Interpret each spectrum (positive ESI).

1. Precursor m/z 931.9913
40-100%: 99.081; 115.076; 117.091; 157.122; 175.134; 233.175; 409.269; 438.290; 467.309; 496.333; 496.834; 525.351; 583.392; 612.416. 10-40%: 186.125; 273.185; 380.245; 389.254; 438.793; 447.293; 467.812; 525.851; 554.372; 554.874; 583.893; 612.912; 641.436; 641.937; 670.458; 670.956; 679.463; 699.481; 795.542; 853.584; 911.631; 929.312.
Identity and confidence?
Fragments with one fitting formula: 115.076 C6H11O2+, 99.081 C6H11O+. Eluted at 7.4 min.

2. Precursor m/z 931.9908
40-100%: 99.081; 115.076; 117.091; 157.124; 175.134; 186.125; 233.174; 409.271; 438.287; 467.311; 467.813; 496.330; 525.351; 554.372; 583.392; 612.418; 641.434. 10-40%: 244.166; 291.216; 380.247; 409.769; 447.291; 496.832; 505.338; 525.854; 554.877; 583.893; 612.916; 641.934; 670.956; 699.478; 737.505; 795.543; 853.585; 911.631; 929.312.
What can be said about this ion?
Fragments with one fitting formula: 117.091 C6H13O2+, 115.076 C6H11O2+, 99.081 C6H11O+. Eluted at 7.4 min.

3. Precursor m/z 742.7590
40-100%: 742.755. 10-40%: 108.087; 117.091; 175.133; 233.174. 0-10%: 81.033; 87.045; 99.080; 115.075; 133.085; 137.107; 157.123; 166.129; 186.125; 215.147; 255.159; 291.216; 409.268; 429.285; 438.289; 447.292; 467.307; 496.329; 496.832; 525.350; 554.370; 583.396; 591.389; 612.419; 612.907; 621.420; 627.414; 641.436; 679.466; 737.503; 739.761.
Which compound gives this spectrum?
Fragments with one fitting formula: 137.107 C8H13N2+, 117.091 C6H13O2+, 87.045 C4H7O2+. Eluted at 7.5 min.

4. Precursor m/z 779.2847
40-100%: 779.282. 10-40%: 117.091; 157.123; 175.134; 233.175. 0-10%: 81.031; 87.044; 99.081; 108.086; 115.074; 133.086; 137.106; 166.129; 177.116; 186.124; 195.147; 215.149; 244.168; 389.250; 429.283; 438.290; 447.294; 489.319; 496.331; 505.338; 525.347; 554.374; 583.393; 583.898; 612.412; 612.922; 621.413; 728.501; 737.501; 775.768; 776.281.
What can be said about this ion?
Fragments with one fitting formula: 133.086 C6H13O3+, 99.081 C6H11O+, 87.044 C4H7O2+. Eluted at 7.5 min.

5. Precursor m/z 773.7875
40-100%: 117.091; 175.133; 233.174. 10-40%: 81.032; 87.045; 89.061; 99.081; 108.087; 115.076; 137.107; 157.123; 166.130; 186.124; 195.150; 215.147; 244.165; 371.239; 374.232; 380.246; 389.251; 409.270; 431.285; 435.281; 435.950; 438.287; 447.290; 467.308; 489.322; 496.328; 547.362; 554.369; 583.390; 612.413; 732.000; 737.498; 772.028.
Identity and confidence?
Fragments with one fitting formula: 117.091 C6H13O2+, 115.076 C6H11O2+, 99.081 C6H11O+, 89.061 C4H9O2+, 87.045 C4H7O2+. Eluted at 7.5 min.

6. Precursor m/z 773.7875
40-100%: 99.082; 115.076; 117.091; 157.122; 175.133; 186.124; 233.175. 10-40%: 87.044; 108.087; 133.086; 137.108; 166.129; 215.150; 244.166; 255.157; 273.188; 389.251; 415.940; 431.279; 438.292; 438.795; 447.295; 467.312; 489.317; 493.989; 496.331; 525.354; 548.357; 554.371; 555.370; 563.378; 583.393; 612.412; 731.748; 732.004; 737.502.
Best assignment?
Fragments with one fitting formula: 137.108 C8H13N2+, 115.076 C6H11O2+, 87.044 C4H7O2+. Eluted at 7.5 min.

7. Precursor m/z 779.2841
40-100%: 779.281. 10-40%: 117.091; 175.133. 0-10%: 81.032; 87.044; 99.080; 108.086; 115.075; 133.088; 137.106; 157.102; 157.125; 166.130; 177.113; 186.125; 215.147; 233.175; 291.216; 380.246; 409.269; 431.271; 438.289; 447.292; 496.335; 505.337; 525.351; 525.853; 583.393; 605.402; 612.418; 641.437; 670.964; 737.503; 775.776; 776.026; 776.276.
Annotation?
Fragments with one fitting formula: 157.102 C12H13+, 117.091 C6H13O2+, 87.044 C4H7O2+. Eluted at 7.5 min.

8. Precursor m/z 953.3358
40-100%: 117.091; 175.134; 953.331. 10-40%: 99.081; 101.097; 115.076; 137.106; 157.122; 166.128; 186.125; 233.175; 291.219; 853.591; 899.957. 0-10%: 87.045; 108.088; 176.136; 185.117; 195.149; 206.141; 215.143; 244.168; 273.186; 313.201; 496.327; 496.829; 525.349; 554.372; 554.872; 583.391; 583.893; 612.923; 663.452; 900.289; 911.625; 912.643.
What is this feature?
Fragments with one fitting formula: 117.091 C6H13O2+, 115.076 C6H11O2+, 99.081 C6H11O+. Eluted at 7.5 min.

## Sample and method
Mass spectrometer: impact HD
Study design: An Akkermansia muciniphila biosynthetic gene cluster cloned in a vector (pCap05) was expressed in E. coli BL21. Extracts of BL21 cultures carrying the vector are compared with other cultures, the native Akkermansia, and media blanks to find the cluster's products.
Sample: run type: pooled QC
Data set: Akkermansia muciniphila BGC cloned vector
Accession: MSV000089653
